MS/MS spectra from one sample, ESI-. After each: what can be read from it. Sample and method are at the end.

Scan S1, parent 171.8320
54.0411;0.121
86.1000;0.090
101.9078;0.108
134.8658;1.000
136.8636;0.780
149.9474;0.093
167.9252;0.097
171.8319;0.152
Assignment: Reads as inorganic or metal-containing ion. Estimated probability 0.65. Eluted at 18.8 min. Energy setting: 77.

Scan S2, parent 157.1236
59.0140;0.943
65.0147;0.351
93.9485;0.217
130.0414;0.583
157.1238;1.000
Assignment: C9H17O2-; most likely C9H18O2 as [M-H]-. No structure assigned. The spectrum may be mixed. Eluted at 18.8 min. Energy setting: 77.

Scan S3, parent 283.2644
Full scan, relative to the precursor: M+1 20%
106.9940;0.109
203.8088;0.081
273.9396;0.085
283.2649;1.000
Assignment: Ion formula C18H35O2-; adduct and structure open. Eluted at 18.8 min. Energy setting: 77.

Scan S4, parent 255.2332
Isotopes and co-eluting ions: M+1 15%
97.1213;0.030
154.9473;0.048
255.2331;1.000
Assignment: Ion formula C16H31O2-; adduct and structure open. This scan alone may not settle the call. Eluted at 18.8 min. Energy setting: 77.

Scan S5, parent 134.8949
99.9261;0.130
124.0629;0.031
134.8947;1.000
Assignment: Reads as inorganic or metal-containing ion. This scan alone may not settle the call. Estimated probability 0.78. Eluted at 18.8 min. Energy setting: 77.

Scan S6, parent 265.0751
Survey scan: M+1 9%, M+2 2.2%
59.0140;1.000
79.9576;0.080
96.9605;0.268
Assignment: Ion formula probably C10H17O6S-. This scan alone may not settle the call. Estimated probability 0.82. Eluted at 18.9 min. Energy setting: 77.

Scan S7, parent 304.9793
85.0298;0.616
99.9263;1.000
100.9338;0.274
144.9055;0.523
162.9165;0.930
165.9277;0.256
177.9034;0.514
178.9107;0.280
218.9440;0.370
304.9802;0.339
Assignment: Reads as inorganic or metal-containing ion. Estimated probability 0.80. Eluted at 18.9 min. Energy setting: 77.

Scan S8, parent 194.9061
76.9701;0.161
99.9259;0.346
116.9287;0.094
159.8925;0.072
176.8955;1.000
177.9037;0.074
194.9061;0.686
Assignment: Reads as inorganic or metal-containing ion. Estimated probability 0.80. Eluted at 18.9 min. Energy setting: 77.

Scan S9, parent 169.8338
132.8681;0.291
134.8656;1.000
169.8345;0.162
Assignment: Reads as inorganic or metal-containing ion. Estimated probability 0.65. Eluted at 18.9 min. Energy setting: 77.

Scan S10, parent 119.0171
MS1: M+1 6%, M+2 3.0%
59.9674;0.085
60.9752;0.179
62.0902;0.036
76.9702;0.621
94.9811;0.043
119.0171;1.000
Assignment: Precursor loses C3H6 to 76.9702. Fragments: 76.9702 CHO2S-, 60.9752 CHOS-. Ion formula probably C4H7O2S-. Likely class: Sulfonyls. Estimated probability 0.51. Eluted at 18.9 min. Energy setting: 77.

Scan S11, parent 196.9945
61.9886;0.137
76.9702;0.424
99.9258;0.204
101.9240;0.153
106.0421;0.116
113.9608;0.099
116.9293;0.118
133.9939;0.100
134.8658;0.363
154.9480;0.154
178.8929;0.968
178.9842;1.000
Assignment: Reads as inorganic or metal-containing ion. Estimated probability 0.80. The spectrum may be mixed. Eluted at 18.9 min. Energy setting: 77.

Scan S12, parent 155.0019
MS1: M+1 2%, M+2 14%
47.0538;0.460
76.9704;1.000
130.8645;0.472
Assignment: Ion formula probably C3H7O5S-. Estimated probability 0.72. Eluted at 18.9 min. Energy setting: 77.
Ranked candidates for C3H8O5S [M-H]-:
- methyl 2,2-dihydroxyethanesulfonate, COS(=O)(=O)CC(O)O, p=0.13
- something else, p=0.87

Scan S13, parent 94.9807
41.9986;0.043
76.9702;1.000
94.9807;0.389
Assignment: Precursor loses H2O to 76.9702. CH3O3S-; most likely CH4O3S as [M-H]-. No structure assigned. This scan alone may not settle the call. Estimated probability 0.78. Eluted at 18.9 min. Energy setting: 77.
Ranked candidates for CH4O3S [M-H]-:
- Methanesulfonic acid, CS(=O)(=O)O, p=0.29
- C=S(=O)(O)O, p=0.05
- hydroxymethanesulfinic acid, O=S(O)CO, p=0.03
- something else, p=0.63

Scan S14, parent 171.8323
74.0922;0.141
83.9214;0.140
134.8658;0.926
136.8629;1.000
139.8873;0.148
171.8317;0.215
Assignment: Reads as inorganic or metal-containing ion. Estimated probability 0.65. Eluted at 18.9 min. Energy setting: 77.

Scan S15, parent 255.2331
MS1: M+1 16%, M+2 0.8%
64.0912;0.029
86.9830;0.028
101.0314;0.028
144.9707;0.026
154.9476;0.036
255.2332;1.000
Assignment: Ion formula probably C16H31O2-. Eluted at 18.9 min. Energy setting: 77.

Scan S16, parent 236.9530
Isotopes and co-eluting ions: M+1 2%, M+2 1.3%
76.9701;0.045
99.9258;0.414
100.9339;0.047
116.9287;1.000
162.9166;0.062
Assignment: Reads as inorganic or metal-containing ion. This scan alone may not settle the call. Estimated probability 0.78. Eluted at 18.9 min. Energy setting: 77.

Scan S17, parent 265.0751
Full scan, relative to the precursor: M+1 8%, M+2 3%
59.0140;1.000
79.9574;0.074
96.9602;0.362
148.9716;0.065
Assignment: Ion formula C10H17O6S-; adduct and structure open. This scan alone may not settle the call. Estimated probability 0.93. Eluted at 18.9 min. Energy setting: 77.

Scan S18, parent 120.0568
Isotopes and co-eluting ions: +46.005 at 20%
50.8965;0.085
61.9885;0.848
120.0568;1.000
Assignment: Ion formula C6H6N3-; adduct and structure open. This scan alone may not settle the call. Eluted at 18.9 min. Energy setting: 77.

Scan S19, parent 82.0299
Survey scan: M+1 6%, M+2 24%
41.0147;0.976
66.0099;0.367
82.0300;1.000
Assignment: Ion formula C4H4NO-; adduct and structure open. Possibly formed in the source. Eluted at 18.9 min. Energy setting: 77.

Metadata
Instrument: Thermo Orbitrap Exploris 240
Run type: pooled QC
This injection: material: Bacterial cells
Dataset: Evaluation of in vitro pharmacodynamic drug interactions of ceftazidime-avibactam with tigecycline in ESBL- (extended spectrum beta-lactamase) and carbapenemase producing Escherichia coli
